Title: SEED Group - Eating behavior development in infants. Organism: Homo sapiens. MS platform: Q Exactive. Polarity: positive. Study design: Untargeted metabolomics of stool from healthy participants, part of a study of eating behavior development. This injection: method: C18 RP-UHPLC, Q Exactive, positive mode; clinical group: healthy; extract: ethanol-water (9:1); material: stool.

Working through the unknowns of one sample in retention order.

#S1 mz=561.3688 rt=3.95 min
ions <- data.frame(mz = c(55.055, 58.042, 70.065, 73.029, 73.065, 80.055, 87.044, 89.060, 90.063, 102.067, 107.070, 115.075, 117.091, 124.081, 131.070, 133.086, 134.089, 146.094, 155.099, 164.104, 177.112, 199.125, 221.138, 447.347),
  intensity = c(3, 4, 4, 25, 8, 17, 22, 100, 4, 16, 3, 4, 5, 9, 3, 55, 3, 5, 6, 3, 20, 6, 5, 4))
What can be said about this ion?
Low-mass fragments fit 133.086 C6H13O3+, 89.060 C4H9O2+, 87.044 C4H7O2+, 73.065 C4H9O+, 73.029 C3H5O2+. Commonly read as 133.086 (polyethylene glycol unit), 89.060 (polyethylene glycol unit), though other structures fit.

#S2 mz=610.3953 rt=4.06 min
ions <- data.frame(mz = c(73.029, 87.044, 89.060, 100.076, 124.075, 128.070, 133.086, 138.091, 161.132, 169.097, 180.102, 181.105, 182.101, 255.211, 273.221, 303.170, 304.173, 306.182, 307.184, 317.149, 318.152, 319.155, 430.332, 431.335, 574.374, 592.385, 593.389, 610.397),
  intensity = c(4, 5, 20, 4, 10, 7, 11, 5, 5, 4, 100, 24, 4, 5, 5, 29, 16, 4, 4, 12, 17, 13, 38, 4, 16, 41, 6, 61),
  label = c(NA, "C4H7O2+", NA, NA, "C7H10NO+", "C6H10NO2+", NA, "C8H12NO+", "C12H17+", NA, "C10H14NO2+", NA, "C6H16NO5+", "C19H27+", "C19H29O+", NA, NA, NA, NA, NA, NA, "C18H23O5+", "C27H44NO3+ loss of C6H12O6", NA, "C33H52NO7+ loss of 2 H2O", "C33H54NO8+ loss of H2O", NA, "C33H56NO9+ (precursor)"))
Which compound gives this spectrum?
Likely formula C33H55NO9 ([M+H]+, ion C33H56NO9+). Confidence 0.90.

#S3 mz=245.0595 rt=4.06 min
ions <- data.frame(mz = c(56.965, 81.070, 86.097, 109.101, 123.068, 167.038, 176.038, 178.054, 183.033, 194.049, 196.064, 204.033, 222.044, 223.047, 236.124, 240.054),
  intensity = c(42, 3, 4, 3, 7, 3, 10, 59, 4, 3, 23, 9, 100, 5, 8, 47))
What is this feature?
Reads as calcium adduct ion (CaC11H13N2O2+). Confidence 0.53.

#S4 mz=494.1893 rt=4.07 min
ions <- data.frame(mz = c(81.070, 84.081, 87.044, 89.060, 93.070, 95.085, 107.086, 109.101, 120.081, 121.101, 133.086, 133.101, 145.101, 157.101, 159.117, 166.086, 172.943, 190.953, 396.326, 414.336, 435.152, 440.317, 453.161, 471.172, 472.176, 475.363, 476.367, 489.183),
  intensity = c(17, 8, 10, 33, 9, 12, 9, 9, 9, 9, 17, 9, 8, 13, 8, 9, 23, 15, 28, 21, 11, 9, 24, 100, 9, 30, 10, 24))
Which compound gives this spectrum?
Low-mass fragments fit 159.117 C12H15+, 157.101 C12H13+, 145.101 C11H13+, 133.101 C10H13+, 133.086 C6H13O3+, 120.081 C8H10N+, 109.101 C8H13+, 107.086 C8H11+, 95.085 C7H11+, 93.070 C7H9+, 89.060 C4H9O2+, 87.044 C4H7O2+, 84.081 C5H10N+, 81.070 C6H9+. Commonly read as 133.086 (polyethylene glycol unit), 89.060 (polyethylene glycol unit), though other structures fit.

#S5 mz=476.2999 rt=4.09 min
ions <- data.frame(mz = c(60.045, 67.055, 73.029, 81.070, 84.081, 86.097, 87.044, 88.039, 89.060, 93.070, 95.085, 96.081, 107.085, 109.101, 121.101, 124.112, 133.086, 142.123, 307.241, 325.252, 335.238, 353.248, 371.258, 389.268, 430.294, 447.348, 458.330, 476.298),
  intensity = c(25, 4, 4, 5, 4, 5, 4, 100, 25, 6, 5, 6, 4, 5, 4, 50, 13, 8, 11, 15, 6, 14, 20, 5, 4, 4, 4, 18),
  label = c("C2H6NO+", NA, "C3H5O2+", "C6H9+", NA, "C5H12N+", NA, "C3H6NO2+", NA, "C7H9+", "C7H11+", "C6H10N+", "C8H11+", "C8H13+", NA, "C8H14N+", NA, "C8H16NO+", "C23H31+ loss of C4H11NO6", "C23H33O+ loss of C4H9NO5", "C24H31O+ loss of C3H11NO5", "C24H33O2+ loss of C3H9NO4", "C24H35O3+ loss of C3H7NO3", "C24H37O4+ loss of C3H5NO2", "C26H40NO4+ loss of CH2O2", NA, NA, "C27H42NO6+ (precursor)"))
Annotation?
Likely formula C27H41NO6 ([M+H]+, ion C27H42NO6+). Likely class: Steroids and steroid derivatives. Confidence 0.80.

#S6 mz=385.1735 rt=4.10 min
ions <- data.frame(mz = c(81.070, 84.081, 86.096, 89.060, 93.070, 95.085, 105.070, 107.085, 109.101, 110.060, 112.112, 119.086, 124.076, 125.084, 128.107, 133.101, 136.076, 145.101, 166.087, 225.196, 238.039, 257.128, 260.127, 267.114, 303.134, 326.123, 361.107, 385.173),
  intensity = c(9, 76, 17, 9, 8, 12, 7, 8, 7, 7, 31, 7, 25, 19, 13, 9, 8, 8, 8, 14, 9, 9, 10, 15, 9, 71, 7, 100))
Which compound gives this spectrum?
Low-mass fragments fit 145.101 C11H13+, 136.076 C8H10NO+, 133.101 C10H13+, 128.107 C7H14NO+, 124.076 C7H10NO+, 119.086 C9H11+, 112.112 C7H14N+, 110.060 C6H8NO+, 109.101 C8H13+, 107.085 C8H11+, 105.070 C8H9+, 95.085 C7H11+, 93.070 C7H9+, 89.060 C4H9O2+, 86.096 C5H12N+, 84.081 C5H10N+, 81.070 C6H9+. Commonly read as 86.096 (leucine or isoleucine immonium), 84.081 (lysine or pipecolate immonium), though other structures fit.

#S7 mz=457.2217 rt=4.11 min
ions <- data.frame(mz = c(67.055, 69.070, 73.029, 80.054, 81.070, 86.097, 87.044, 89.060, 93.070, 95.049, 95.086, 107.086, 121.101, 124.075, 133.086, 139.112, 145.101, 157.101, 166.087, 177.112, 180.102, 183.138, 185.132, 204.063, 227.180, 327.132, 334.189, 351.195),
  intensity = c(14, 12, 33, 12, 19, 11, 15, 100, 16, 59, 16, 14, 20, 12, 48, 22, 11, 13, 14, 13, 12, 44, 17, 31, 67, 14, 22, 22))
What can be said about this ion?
Low-mass fragments fit 157.101 C12H13+, 145.101 C11H13+, 139.112 C9H15O+, 133.086 C6H13O3+, 107.086 C8H11+, 95.086 C7H11+, 95.049 C6H7O+, 93.070 C7H9+, 89.060 C4H9O2+, 87.044 C4H7O2+, 86.097 C5H12N+, 81.070 C6H9+, 73.029 C3H5O2+, 69.070 C5H9+, 67.055 C5H7+. Commonly read as 133.086 (polyethylene glycol unit), 89.060 (polyethylene glycol unit), though other structures fit.

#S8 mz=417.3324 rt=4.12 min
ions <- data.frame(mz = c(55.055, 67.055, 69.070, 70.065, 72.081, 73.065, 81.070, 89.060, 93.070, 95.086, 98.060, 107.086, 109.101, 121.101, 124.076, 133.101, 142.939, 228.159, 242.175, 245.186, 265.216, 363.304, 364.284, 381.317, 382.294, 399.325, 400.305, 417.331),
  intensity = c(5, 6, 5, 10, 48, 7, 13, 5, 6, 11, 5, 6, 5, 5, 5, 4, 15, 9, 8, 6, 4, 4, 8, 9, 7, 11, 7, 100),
  label = c("C4H7+", "C5H7+", "C5H9+", "C4H8N+", "C4H10N+", "C4H9O+", "C6H9+", NA, "C7H9+", "C7H11+", "C5H8NO+", "C8H11+", "C8H13+", NA, "C7H10NO+", "C10H13+", NA, "C12H22NO3+ loss of C10H23NO2", "C13H24NO3+ loss of C9H21NO2", "C12H25N2O3+ loss of C10H20O2", NA, NA, "C22H38NO3+ loss of 2 H2O + NH3", NA, "C22H40NO4+ loss of H2O + NH3", NA, "C22H42NO5+ loss of NH3", "C22H45N2O5+ (precursor)"))
Identity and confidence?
Likely formula C22H44N2O5 ([M+H]+, ion C22H45N2O5+). Confidence 0.75.

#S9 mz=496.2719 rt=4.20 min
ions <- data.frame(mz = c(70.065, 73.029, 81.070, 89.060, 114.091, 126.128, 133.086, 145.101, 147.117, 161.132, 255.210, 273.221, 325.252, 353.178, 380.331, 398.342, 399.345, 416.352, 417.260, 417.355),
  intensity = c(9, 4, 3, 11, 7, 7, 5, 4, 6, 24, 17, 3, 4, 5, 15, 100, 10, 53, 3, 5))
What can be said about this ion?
Low-mass fragments fit 161.132 C12H17+, 147.117 C11H15+, 133.086 C6H13O3+, 126.128 C8H16N+, 114.091 C6H12NO+, 89.060 C4H9O2+, 70.065 C4H8N+.

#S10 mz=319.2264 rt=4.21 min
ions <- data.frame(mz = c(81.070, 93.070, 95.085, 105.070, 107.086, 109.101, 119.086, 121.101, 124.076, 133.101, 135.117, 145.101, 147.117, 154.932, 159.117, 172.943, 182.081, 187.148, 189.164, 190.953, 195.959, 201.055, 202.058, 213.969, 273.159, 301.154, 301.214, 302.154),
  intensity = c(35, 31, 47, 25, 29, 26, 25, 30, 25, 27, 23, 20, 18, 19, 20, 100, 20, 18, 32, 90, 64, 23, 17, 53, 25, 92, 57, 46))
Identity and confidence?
The ion is C20H31O3+.

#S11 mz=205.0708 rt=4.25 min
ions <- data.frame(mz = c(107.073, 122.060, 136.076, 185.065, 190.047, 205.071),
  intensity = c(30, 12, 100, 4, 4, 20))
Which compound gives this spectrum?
Low-mass fragments fit 136.076 C8H10NO+, 122.060 C7H8NO+. Commonly read as 136.076 (tyrosine immonium), though other structures fit.

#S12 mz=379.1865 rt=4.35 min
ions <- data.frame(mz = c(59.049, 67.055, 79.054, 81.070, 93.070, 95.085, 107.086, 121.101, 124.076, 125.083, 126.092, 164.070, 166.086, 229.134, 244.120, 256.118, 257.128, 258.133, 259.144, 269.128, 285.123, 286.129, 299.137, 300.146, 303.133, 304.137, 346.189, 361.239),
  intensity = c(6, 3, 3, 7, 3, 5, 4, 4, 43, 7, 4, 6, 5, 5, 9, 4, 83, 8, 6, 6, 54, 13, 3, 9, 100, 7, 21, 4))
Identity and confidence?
The ion is C22H28NaO4+. Another ion of the same compound would help confirm this.

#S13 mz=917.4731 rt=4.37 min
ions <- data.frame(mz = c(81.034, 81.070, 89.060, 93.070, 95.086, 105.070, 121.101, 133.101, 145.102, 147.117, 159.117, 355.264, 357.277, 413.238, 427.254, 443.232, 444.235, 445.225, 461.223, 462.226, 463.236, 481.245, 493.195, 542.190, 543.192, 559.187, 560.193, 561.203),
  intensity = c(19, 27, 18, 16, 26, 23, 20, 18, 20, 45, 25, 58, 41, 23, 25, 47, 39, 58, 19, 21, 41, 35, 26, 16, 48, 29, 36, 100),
  label = c("C5H5O+", "C6H9+", "C4H9O2+", "C7H9+", "C7H11+", "C8H9+", NA, "C10H13+", "C11H13+", "C11H15+", "C12H15+", "C24H35O2+", "C24H37O2+", "C18H37O10+", "C19H39O10+", NA, "C22H36O9+•", NA, "C18H37O13+", "C25H34O8+•", "C18H39O13+", "C25H37O9+", "C39H25+", NA, "C21H35O16+", "C21H35O17+", "C21H36O17+•", "C21H37O17+"))
Annotation?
Ion formula probably C45H73O19+. Confidence 0.76.

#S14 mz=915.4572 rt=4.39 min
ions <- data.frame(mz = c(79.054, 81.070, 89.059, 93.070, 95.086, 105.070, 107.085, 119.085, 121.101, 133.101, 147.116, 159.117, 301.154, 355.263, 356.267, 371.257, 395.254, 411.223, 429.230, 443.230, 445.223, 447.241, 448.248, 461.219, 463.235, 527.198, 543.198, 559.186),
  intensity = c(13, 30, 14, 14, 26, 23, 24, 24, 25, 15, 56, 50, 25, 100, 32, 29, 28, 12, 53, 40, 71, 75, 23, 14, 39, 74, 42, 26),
  label = c("C6H7+", "C6H9+", "C4H9O2+", "C7H9+", "C7H11+", "C8H9+", "C8H11+", "C9H11+", NA, "C10H13+", "C11H15+", "C12H15+", NA, "C24H35O2+", NA, "C24H35O3+", NA, "C18H35O10+", NA, NA, "C25H33O7+", NA, NA, "C25H33O8+", "C25H35O8+", "C21H35O15+", NA, "C21H35O17+"))
Annotation?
Ion formula probably C45H71O19+. Confidence 0.57.

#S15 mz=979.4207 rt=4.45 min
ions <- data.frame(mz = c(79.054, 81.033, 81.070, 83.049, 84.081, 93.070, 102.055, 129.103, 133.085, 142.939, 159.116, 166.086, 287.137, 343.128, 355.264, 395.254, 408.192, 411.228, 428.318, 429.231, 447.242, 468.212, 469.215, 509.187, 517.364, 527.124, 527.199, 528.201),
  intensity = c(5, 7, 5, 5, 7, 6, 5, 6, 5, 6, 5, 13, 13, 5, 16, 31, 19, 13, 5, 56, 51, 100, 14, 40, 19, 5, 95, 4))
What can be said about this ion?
Low-mass fragments fit 159.116 C12H15+, 129.103 C6H13N2O+, 93.070 C7H9+, 84.081 C5H10N+, 81.070 C6H9+, 81.033 C5H5O+, 79.054 C6H7+.
